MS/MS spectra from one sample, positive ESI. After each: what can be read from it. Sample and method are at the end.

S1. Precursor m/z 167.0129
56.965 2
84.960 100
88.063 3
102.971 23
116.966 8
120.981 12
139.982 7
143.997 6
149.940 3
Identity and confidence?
Likely inorganic or metal-containing ion. Estimated probability 0.80. Retention time: 90 s.

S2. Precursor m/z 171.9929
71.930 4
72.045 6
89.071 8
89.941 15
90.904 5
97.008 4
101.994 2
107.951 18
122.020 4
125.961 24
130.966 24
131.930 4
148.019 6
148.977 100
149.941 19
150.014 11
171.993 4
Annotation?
Likely inorganic or metal-containing ion. Estimated probability 0.80. Retention time: 98 s.

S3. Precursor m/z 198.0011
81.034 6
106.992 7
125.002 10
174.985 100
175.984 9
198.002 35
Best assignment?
Likely inorganic or metal-containing ion. Estimated probability 0.65. Retention time: 129 s.

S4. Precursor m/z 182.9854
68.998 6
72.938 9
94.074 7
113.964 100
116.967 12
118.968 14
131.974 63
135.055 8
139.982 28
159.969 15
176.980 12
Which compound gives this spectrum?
Likely inorganic or metal-containing ion. Estimated probability 0.65. Retention time: 155 s.

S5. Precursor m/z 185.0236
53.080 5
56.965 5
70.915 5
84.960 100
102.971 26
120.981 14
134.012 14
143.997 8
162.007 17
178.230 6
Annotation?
Likely calcium adduct ion: CaC5H9N2O3+. Estimated probability 0.93. Retention time: 164 s.

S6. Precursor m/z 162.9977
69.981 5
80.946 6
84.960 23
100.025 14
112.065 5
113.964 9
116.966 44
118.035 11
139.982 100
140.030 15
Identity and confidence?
Likely inorganic or metal-containing ion. Estimated probability 0.80. Retention time: 166 s.

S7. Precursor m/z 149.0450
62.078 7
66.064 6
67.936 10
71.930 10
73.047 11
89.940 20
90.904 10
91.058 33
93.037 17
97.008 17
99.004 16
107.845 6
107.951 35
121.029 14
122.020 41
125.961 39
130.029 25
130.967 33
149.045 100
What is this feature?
Ion formula probably C6H5N4O+. This ion alone may not settle the call. Retention time: 174 s.

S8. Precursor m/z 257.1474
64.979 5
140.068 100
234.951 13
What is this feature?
Ion formula C10H22N2NaO4+; adduct and structure open. A better scan would help confirm this. Estimated probability 0.94. Retention time: 184 s.
Annotated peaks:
- 140.068: C5H11NNaO2+

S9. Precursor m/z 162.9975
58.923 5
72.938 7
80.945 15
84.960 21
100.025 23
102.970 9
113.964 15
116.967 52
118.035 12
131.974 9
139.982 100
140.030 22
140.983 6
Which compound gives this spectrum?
Likely inorganic or metal-containing ion. Estimated probability 0.80. Retention time: 196 s.

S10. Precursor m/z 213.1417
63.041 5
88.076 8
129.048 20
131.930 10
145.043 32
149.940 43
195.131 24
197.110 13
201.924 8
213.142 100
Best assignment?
Losses from the precursor: H2O to 195.131. Retention time: 214 s.

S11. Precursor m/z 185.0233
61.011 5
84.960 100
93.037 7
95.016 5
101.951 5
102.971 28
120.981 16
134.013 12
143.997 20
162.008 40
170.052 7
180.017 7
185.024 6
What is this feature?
Likely calcium adduct ion: CaC5H9N2O3+. Estimated probability 0.93. Retention time: 217 s.

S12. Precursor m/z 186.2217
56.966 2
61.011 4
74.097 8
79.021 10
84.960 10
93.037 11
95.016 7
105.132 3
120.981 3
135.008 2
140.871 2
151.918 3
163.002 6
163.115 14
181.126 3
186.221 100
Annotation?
Ion formula probably C12H28N+. A better scan would help confirm this. Retention time: 230 s.

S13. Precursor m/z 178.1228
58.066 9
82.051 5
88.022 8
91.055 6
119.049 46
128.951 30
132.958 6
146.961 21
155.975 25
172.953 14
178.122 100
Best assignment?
Ion formula C11H16NO+; adduct and structure open. Retention time: 234 s.

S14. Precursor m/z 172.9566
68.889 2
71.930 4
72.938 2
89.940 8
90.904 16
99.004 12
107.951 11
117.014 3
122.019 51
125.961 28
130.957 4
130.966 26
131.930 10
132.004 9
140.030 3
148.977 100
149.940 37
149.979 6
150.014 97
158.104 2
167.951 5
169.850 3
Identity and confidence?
Likely inorganic or metal-containing ion. Estimated probability 0.80. Retention time: 241 s.

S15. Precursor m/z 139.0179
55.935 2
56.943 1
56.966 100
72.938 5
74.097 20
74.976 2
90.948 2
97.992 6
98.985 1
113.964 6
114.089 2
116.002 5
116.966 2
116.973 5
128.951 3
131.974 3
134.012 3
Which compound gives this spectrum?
Likely inorganic or metal-containing ion. Estimated probability 0.80. Retention time: 255 s.

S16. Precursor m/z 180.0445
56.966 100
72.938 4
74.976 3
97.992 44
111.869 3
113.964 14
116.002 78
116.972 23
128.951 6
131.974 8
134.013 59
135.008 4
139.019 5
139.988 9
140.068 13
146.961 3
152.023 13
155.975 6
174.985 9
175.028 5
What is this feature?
Likely calcium adduct ion: CaC6H10N3O+. Estimated probability 0.94. Retention time: 255 s.

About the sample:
MS platform: Q Exactive
Study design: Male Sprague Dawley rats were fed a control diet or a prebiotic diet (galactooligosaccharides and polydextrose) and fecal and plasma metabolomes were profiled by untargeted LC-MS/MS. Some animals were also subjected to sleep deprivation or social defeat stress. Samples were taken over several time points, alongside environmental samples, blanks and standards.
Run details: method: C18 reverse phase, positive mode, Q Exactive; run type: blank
Dataset: ONR Primary - Stool and Plasma
Tags: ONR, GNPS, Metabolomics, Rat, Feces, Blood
